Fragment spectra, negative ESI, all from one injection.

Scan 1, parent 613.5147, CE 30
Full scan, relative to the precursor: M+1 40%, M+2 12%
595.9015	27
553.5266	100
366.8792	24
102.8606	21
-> Likely inorganic or metal-containing ion. Retention 6.0 min.

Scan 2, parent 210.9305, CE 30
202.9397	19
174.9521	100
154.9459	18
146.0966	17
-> Likely inorganic or metal-containing ion. Retention 6.1 min.

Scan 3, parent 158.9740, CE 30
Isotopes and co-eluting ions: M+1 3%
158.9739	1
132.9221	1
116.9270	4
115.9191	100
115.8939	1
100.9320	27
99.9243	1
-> Likely inorganic or metal-containing ion. Retention 6.0 min.

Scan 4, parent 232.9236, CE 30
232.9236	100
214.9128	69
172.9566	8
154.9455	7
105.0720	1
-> Likely inorganic or metal-containing ion. Retention 6.0 min.

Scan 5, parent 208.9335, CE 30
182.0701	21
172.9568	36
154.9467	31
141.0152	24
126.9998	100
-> Likely inorganic or metal-containing ion. This scan alone may not settle the call. Retention 6.0 min.

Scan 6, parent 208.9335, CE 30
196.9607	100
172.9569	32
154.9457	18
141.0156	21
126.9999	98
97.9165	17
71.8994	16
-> Likely inorganic or metal-containing ion. Retention 5.9 min.

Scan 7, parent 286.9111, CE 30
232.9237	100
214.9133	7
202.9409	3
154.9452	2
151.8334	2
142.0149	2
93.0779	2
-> Likely inorganic or metal-containing ion. This scan alone may not settle the call. Retention 5.9 min.

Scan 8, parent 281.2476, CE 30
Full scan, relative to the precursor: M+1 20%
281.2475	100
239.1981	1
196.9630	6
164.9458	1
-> Best ion formula, uncertain: C18H33O2-. Retention 6.0 min.

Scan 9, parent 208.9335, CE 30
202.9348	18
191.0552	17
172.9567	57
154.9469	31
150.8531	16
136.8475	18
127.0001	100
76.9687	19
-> Likely inorganic or metal-containing ion. This scan alone may not settle the call. Retention 6.1 min.

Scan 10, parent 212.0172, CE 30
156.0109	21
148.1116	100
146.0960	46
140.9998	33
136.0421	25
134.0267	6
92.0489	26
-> Formula: undetermined. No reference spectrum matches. The spectrum may be mixed. Retention 6.1 min.

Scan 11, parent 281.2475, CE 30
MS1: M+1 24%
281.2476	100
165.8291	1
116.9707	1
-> Composition C18H33O2-; not identified further. This scan alone may not settle the call. Retention 6.0 min.

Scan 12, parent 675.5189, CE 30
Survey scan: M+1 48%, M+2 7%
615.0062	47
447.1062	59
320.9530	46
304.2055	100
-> Composition C41H71O7-; not identified further. This scan alone may not settle the call. Much of the strong signal is not assigned to this ion. Retention 6.0 min.

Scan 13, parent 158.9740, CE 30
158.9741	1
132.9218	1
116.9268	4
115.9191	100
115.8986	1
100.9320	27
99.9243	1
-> Likely inorganic or metal-containing ion. Retention 6.0 min.

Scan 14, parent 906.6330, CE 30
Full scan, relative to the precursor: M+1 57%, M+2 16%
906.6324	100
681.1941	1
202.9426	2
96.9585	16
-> Best ion formula, uncertain: C48H92NO12S-. Retention 5.9 min.

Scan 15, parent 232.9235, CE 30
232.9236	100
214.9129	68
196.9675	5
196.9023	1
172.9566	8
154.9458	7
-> Likely inorganic or metal-containing ion. Retention 6.1 min.

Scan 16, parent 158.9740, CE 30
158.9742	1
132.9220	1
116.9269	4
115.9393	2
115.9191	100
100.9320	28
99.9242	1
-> Likely inorganic or metal-containing ion. Retention 6.1 min.

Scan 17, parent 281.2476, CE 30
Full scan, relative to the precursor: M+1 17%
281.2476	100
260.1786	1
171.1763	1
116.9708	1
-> Best ion formula, uncertain: C18H33O2-. Retention 5.9 min.

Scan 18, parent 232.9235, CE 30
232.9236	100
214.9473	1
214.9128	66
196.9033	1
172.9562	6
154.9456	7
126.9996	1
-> Likely inorganic or metal-containing ion. Retention 5.9 min.

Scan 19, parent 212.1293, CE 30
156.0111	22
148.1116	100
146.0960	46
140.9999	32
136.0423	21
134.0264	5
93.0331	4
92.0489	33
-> Formula: undetermined. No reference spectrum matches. The spectrum may be mixed. Retention 6.1 min.

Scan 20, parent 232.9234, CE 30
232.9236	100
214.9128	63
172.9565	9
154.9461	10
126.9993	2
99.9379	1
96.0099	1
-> Likely inorganic or metal-containing ion. Retention 6.0 min.

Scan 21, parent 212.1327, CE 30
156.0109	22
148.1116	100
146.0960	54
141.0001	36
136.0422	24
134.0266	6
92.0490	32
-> Formula: undetermined. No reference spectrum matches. The spectrum may be mixed. Retention 6.0 min.

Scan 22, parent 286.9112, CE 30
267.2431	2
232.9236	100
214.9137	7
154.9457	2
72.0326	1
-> Likely inorganic or metal-containing ion. This scan alone may not settle the call. Retention 5.9 min.

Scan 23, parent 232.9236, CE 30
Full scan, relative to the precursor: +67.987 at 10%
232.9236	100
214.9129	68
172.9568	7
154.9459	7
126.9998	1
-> Likely inorganic or metal-containing ion. Retention 5.9 min.

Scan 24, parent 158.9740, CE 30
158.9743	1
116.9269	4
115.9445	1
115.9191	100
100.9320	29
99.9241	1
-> Likely inorganic or metal-containing ion. Retention 5.9 min.

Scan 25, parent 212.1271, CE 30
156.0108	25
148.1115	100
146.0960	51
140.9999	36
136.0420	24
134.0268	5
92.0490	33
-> Neutral losses: CH2O2 + H2O to 148.1115. Formula: undetermined. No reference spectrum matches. The spectrum may be mixed. Retention 5.9 min.

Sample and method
Instrument: Thermo Q Exactive Plus Orbitrap
Preparation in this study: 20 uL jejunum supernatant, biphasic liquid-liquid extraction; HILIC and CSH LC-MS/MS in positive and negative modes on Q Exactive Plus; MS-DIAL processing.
This injection: method: CSH, negative mode; run type: pooled QC; material: Jejunum
Study: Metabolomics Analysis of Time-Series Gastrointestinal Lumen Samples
